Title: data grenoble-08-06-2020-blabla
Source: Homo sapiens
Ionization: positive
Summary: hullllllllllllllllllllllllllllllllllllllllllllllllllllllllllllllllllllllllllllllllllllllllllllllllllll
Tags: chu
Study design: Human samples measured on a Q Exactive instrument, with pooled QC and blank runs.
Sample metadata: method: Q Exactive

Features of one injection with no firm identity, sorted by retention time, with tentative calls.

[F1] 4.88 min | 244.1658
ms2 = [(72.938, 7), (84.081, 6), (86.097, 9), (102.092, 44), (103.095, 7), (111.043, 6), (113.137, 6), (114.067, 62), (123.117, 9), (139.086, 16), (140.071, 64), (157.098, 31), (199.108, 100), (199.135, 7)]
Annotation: Losses from the precursor: C2H7N to 199.108. Small ions: 157.098 C7H13N2O2+, 123.117 C9H15+, 114.067 C4H8N3O+, 102.092 C5H12NO+, 86.097 C5H12N+, 84.081 C5H10N+.

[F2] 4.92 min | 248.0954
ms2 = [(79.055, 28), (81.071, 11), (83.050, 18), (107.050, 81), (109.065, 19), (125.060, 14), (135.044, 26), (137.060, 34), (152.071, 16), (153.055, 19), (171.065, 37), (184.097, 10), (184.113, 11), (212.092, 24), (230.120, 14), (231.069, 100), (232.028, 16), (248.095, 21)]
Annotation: Composition C10H18NO4S+; not identified further. A better scan would help confirm this.
Assigned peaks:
248.095 precursor
231.069 C10H15O4S+ (NH3 lost)
184.097 C9H14NO3+ (CH4OS lost)
171.065 C8H11O4+ (C2H7NS lost)
153.055 C8H9O3+ (C2H9NOS lost)
152.071 C8H10NO2+ (C2H8O2S lost)
137.060 C8H9O2+
135.044 C8H7O2+
125.060 C7H9O2+
109.065 C7H9O+
107.050 C7H7O+
83.050 C5H7O+
81.071 C6H9+
79.055 C6H7+

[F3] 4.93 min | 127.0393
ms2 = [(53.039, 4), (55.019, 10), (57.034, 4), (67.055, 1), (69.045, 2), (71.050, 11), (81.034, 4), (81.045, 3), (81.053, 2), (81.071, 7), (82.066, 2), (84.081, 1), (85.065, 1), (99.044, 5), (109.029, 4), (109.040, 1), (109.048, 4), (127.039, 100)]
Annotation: Losses from the precursor: H2O to 109.029, CO to 99.044, CH2O2 to 81.034, C2H2O3 to 53.039. Small ions: 109.029 C6H5O2+, 99.044 C5H7O2+, 81.045 C4H5N2+, 81.034 C5H5O+, 71.050 C4H7O+, 69.045 C3H5N2+, 67.055 C5H7+.

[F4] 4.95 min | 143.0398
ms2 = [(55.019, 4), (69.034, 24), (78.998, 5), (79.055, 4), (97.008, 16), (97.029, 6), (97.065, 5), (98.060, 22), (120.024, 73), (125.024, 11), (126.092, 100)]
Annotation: Small ions: 98.060 C5H8NO+.

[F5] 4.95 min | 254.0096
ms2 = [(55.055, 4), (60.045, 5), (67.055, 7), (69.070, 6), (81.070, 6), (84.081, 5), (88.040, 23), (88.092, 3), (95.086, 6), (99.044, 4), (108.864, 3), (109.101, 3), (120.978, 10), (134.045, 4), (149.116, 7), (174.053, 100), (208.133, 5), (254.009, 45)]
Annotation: Likely Paracetamol sulfate, CC(=O)Nc1ccc(OS(=O)(=O)O)cc1 (C8H9NO5S, [M+Na]+).
Assigned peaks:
254.009 precursor
174.053 C8H9NNaO2+ (SO3 lost)
120.978 C3NNaO3+•
88.040 C3H6NO2+
81.070 C6H9+
69.070 C5H9+
67.055 C5H7+
60.045 C2H6NO+
Structure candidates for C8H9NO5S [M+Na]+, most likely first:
Paracetamol sulfate, CC(=O)Nc1ccc(OS(=O)(=O)O)cc1 84%
something else 16%

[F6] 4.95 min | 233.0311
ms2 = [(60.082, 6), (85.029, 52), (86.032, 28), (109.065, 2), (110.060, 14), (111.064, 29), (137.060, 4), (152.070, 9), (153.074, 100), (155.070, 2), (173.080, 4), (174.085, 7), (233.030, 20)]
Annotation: Composition C8H10NO5S+; not identified further. What was isolated is the M+1 isotope of that ion.

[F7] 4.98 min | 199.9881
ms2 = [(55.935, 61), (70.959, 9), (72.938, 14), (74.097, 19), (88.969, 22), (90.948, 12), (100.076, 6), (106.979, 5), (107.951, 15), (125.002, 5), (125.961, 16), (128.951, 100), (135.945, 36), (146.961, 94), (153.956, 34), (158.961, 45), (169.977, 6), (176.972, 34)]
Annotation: Likely inorganic or metal-containing ion.

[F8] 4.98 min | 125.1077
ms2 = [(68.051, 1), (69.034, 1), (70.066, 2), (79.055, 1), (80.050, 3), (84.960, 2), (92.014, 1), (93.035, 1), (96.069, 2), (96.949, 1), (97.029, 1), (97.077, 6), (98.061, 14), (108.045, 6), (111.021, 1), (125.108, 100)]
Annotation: Composition C7H13N2+; not identified further. Possibly formed in the source.
